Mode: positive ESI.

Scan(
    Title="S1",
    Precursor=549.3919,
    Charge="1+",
    peaks=[(357.2053,100,"C22H29O4+"),(291.1585,32,"C17H23O4+"),(341.2105,25,"C22H29O3+"),(425.2676,20,"C27H37O4+"),(481.3307,19,"C31H45O4+ loss of C5H8"),(413.2673,11,"C26H37O4+"),(235.0960,10,"C13H15O4+"),(285.1479,8,"C18H21O3+"),(407.2573,5,"C27H35O3+"),(549.3944,5,"C36H53O4+ precursor"),(135.1166,5,"C10H15+"),(289.1426,4,"C17H21O4+"),(219.1013,4,"C13H15O3+"),(411.2522,4,"C26H35O4+"),(465.3355,4),(359.2209,4),(275.1636,3),(531.3841,3),(345.2051,3),(463.3206,3),(339.1942,3),(273.1486,2),(409.2731,2),(355.1904,2),(365.2105,2),(356.1942,2),(223.0964,2),(237.1120,2),(285.2570,2),(109.1009,2),(369.2046,2),(209.0804,2),(107.0851,2),(395.2566,1),(203.1790,1),(133.1008,1)]
)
Best ion formula, uncertain: C36H53O4+. Likely class: Prenol lipids. Retention time: 12.1 min.

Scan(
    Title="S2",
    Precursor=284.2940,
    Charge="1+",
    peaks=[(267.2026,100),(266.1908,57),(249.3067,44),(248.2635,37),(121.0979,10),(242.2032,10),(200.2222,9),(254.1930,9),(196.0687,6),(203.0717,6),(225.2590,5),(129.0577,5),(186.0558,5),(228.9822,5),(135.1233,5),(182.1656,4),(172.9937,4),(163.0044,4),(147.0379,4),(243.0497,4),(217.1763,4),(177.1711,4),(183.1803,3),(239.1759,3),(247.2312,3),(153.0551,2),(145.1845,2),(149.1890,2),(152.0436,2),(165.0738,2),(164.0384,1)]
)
Best ion formula, uncertain: C18H38NO+. Much of the strong signal is not assigned to this ion. Retention time: 12.1 min.

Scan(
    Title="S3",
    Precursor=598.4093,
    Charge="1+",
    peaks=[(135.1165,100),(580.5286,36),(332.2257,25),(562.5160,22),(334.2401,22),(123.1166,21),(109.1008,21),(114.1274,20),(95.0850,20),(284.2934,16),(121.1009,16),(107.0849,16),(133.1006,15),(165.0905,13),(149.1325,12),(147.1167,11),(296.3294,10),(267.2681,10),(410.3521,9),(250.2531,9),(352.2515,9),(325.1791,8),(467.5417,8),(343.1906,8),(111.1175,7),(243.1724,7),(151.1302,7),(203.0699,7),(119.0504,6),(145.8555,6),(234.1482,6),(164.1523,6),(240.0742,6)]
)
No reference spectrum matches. Formula: undetermined. Low-mass fragments fit 149.1325 C11H17+, 147.1167 C11H15+, 135.1165 C10H15+, 133.1006 C10H13+, 123.1166 C9H15+, 121.1009 C9H13+, 114.1274 C7H16N+, 109.1008 C8H13+, 107.0849 C8H11+, 95.0850 C7H11+. Retention time: 12.1 min.

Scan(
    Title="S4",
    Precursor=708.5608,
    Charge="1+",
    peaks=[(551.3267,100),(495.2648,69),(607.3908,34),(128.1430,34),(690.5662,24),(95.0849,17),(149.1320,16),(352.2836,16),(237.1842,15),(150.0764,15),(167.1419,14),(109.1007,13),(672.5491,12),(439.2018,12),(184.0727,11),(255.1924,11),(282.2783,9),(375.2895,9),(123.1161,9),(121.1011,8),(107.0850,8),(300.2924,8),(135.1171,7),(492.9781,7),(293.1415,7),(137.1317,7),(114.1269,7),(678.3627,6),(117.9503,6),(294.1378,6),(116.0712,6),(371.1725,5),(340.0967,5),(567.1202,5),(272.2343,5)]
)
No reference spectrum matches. Formula: undetermined. Low-mass fragments fit 149.1320 C11H17+, 137.1317 C10H17+, 135.1171 C10H15+, 128.1430 C8H18N+, 123.1161 C9H15+, 121.1011 C9H13+, 114.1269 C7H16N+, 109.1007 C8H13+, 107.0850 C8H11+, 95.0849 C7H11+. Retention time: 12.1 min.

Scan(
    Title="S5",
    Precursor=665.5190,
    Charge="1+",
    peaks=[(393.3466,100,"C24H45N2O2+"),(421.3414,93,"C25H45N2O3+"),(384.3255,37,"C26H42NO+"),(245.1856,28,"C12H25N2O3+"),(199.1800,21,"C11H23N2O+"),(435.3567,18,"C26H47N2O3+"),(665.5141,17,"C37H69N4O6+ precursor"),(407.3622,15,"C25H47N2O2+"),(227.1751,11,"C12H23N2O2+"),(497.2709,10),(553.3328,9),(496.2664,6),(132.1014,5,"C6H14NO2+"),(355.2990,5,"C25H39O+"),(439.3524,5,"C25H47N2O4+"),(231.1699,4,"C11H23N2O3+"),(105.0694,4),(308.2569,3),(552.3307,3),(200.1649,3),(185.1642,3),(326.2682,3),(441.2090,3),(131.0850,3),(440.2042,3),(401.3514,2),(121.1005,2),(135.1169,2),(155.1184,2),(506.4338,2),(552.4344,2),(438.3687,2),(109.1009,2),(609.3978,2),(159.1163,2),(296.2551,2)]
)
Likely formula C37H68N4O6 ([M+H]+, ion C37H69N4O6+). Retention time: 12.1 min.

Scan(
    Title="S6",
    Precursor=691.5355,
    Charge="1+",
    peaks=[(447.3570,100,"C27H47N2O3+"),(419.3622,99,"C26H47N2O2+"),(245.1854,41,"C12H25N2O3+"),(199.1801,35,"C11H23N2O+"),(227.1750,15,"C12H23N2O2+"),(132.1015,9,"C6H14NO2+"),(465.3680,7,"C27H49N2O4+"),(334.2728,7,"C21H36NO2+"),(352.2836,6,"C21H38NO3+"),(200.1639,6,"C11H22NO2+"),(128.1430,4,"C8H18N+"),(464.3833,4,"C27H50N3O3+"),(532.4460,4),(155.1172,3),(427.2897,1),(296.1958,1),(391.3684,1),(154.1582,1),(267.2419,1),(429.3405,1),(306.2780,1),(401.3520,1),(560.4384,1)]
)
Best ion formula, uncertain: C39H71N4O6+. Retention time: 12.2 min.

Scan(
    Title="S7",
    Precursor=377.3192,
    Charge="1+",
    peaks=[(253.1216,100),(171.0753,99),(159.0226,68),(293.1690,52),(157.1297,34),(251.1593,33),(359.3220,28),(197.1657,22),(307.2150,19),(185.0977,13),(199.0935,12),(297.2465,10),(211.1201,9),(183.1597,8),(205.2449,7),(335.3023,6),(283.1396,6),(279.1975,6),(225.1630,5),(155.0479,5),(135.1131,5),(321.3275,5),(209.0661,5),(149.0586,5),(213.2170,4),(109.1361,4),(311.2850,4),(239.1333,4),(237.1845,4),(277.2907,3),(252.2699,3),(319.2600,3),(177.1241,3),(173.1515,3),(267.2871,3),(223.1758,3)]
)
Best ion formula, uncertain: C28H41+. A better scan would help confirm this. Much of the strong signal is not assigned to this ion. Retention time: 12.2 min.

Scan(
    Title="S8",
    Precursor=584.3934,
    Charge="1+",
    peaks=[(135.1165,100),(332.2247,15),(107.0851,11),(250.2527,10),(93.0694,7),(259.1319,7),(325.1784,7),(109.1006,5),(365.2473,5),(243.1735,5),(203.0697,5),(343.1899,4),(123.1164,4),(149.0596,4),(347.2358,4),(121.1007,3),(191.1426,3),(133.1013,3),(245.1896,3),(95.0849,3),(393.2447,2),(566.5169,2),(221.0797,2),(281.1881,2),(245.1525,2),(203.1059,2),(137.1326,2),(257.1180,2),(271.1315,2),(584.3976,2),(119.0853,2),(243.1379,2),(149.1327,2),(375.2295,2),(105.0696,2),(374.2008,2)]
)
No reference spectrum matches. Formula candidates: C35H54NO6+ (93% of fragment height). Under C35H54NO6+: fragment formulas: 365.2473 C25H33O2+, 343.1899 C21H27O4+, 325.1784 C21H25O3+, 259.1319 C16H19O3+, 250.2527 C17H32N+, 243.1735 C17H23O+, 203.0697 C12H11O3+, 149.0596 C9H9O2+, 135.1165 C10H15+, 123.1164 C9H15+, 109.1006 C8H13+, 107.0851 C8H11+, 93.0694 C7H9+. Retention time: 12.2 min.

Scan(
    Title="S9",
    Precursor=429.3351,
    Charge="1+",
    peaks=[(429.3351,100,"C28H45O3+ precursor"),(411.3257,36,"C28H43O2+ loss of H2O"),(341.0171,32),(393.3147,30,"C28H41O+ loss of 2 H2O"),(191.1063,23,"C12H15O2+"),(107.0851,14,"C8H11+"),(359.0277,14),(109.1008,12,"C8H13+"),(163.1478,12,"C12H19+"),(149.1321,11,"C11H17+"),(165.0906,11,"C10H13O2+"),(95.0850,11,"C7H11+"),(121.1007,10,"C9H13+"),(123.1166,9,"C9H15+"),(147.1165,9,"C11H15+"),(233.2261,9,"C17H29+"),(369.3145,8,"C26H41O+ loss of C2H4O2"),(135.1166,8,"C10H15+"),(149.0959,8,"C10H13O+"),(175.1111,8,"C12H15O+"),(161.1322,8,"C12H17+"),(133.1007,7,"C10H13+"),(161.0958,7,"C11H13O+"),(93.0695,6,"C7H9+"),(269.1889,6,"C19H25O+"),(145.1008,6,"C11H13+"),(187.1477,6,"C14H19+"),(177.1634,6,"C13H21+"),(131.0850,6,"C10H11+"),(147.0654,6),(97.1005,6,"C7H13+"),(245.2261,5,"C18H29+"),(205.1223,5,"C13H17O2+"),(287.2007,5,"C19H27O2+"),(215.1421,5,"C15H19O+"),(189.1269,5,"C13H17O+")]
)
Likely formula C28H44O3 ([M+H]+, ion C28H45O3+). Retention time: 12.2 min.
Chance of each structure for C28H44O3 [M+H]+: Ergosterol peroxide, CC(C)C(C)C=CC(C)C1CCC2C1(C)CCC1C23C=CC2(CC(O)CCC12C)OO3, p=0.18 | CC1=CCCC2(C)C(CCC2C(C)C=CC(C)C(C)C)C(=O)CC2OC(CC1)CC2=O, p=0.07 | CC(C)C(C)C=CC(C)C1CCC2C(=CC3OOCC4=C3CC(O)CC4)CCCC21C, p=0.03 | none of these, p=0.72

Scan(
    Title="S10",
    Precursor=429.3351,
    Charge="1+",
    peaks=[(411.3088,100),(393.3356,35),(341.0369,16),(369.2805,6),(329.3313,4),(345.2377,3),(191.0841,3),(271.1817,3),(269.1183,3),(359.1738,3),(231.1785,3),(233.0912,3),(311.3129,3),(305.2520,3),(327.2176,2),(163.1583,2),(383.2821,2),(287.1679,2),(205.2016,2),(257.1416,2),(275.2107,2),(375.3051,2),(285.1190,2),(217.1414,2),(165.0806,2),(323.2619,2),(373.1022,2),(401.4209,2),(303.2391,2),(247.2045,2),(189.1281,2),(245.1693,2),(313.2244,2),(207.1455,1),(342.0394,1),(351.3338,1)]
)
Ion formula C28H45O3+; adduct and structure open. A better scan would help confirm this. Much of the strong signal is not assigned to this ion. Retention time: 12.2 min.

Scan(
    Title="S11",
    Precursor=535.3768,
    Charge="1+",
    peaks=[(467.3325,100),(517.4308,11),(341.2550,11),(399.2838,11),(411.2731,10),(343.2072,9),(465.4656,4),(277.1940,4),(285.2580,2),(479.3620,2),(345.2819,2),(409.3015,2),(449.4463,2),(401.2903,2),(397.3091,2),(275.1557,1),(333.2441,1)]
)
Best ion formula, uncertain: C35H51O4+. A better scan would help confirm this. Retention time: 12.2 min.

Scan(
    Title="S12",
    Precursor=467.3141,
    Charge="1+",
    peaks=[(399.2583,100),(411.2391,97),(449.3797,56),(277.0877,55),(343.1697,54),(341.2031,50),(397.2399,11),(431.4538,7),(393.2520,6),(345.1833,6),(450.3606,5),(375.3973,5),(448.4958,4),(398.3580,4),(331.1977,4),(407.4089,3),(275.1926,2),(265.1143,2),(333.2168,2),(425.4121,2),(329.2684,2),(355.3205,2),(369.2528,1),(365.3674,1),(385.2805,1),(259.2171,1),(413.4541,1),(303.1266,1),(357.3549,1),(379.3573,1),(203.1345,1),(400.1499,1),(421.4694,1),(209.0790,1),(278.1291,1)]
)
Best ion formula, uncertain: C30H43O4+. A better scan would help confirm this. Much of the strong signal is not assigned to this ion. Retention time: 12.2 min.

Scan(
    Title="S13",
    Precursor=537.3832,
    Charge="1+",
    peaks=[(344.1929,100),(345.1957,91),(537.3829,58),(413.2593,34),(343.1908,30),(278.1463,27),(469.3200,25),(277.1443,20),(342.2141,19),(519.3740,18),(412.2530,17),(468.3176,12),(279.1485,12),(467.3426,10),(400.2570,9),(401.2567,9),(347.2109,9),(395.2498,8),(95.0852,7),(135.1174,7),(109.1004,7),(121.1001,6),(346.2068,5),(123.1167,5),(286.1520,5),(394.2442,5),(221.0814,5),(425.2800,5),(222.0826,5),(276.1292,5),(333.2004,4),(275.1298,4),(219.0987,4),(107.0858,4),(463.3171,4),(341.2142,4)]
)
Best ion formula, uncertain: C35H51O4+. What was isolated is the M+2 isotope of that ion. Retention time: 12.2 min.

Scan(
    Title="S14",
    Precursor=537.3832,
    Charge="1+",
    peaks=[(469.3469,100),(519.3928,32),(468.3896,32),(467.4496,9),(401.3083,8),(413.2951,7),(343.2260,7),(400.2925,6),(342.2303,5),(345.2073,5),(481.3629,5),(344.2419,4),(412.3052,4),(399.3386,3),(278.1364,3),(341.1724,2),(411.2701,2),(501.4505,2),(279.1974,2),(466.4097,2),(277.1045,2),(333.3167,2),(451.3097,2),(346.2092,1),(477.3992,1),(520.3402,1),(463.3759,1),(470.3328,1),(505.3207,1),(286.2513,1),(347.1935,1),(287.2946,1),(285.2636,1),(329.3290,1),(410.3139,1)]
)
Best ion formula, uncertain: C35H51O4+. What was isolated is the M+2 isotope of that ion. Retention time: 12.2 min.

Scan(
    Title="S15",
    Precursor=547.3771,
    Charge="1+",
    peaks=[(355.1898,100,"C22H27O4+"),(479.3144,40,"C31H43O4+ loss of C5H8"),(339.1945,40,"C22H27O3+"),(291.1583,36,"C17H23O4+"),(289.1428,32,"C17H21O4+"),(411.2522,29,"C26H35O4+"),(423.2521,25,"C27H35O4+"),(235.0960,14,"C13H15O4+"),(547.3757,10,"C36H51O4+ precursor"),(463.3203,7,"C31H43O3+ loss of C5H8O"),(405.2415,7,"C27H33O3+"),(357.2054,7,"C22H29O4+"),(283.1322,5,"C18H19O3+"),(461.3037,5,"C31H41O3+ loss of C5H10O"),(343.1894,5,"C21H27O4+"),(529.3665,5,"C36H49O3+ loss of H2O"),(217.0855,4,"C13H13O3+"),(133.1008,4,"C10H13+"),(409.2355,4,"C26H33O4+"),(271.1325,4),(209.0802,4),(393.2422,4),(407.2584,3),(283.2405,3),(345.2071,3),(273.1476,3),(395.2579,3),(337.1787,3),(135.1164,3),(107.0850,2),(367.1903,2),(279.1575,2),(223.0968,2),(277.1434,2),(460.2946,2),(349.1795,2)]
)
Best ion formula, uncertain: C36H51O4+. Another ion of the same compound would help confirm this. Retention time: 12.3 min.

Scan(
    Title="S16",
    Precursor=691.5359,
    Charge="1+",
    peaks=[(419.3624,100,"C26H47N2O2+"),(447.3574,97,"C27H47N2O3+"),(245.1856,40,"C12H25N2O3+"),(199.1802,31,"C11H23N2O+"),(227.1751,13,"C12H23N2O2+"),(132.1016,9,"C6H14NO2+"),(334.2735,8,"C21H36NO2+"),(465.3673,7,"C27H49N2O4+"),(352.2844,7,"C21H38NO3+"),(200.1641,5,"C11H22NO2+"),(464.3835,4,"C27H50N3O3+"),(691.5324,3,"C39H71N4O6+ precursor"),(532.4446,2),(385.3577,2),(313.2474,2),(150.0776,2),(314.2058,1),(155.1179,1),(109.1013,1),(391.3672,1),(433.3739,1),(95.0853,1),(128.1433,1),(427.2900,1),(351.2961,1),(401.3507,1)]
)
Best ion formula, uncertain: C39H71N4O6+. Retention time: 12.3 min.

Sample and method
Source given for the study: soil microbial community
Acquired on: LTQ Orbitrap Velos Pro
Time: 0 min after wet-up
Method: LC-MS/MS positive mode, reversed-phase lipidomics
Material: arid grassland soil
Treatment: dry soil, no rewetting
Data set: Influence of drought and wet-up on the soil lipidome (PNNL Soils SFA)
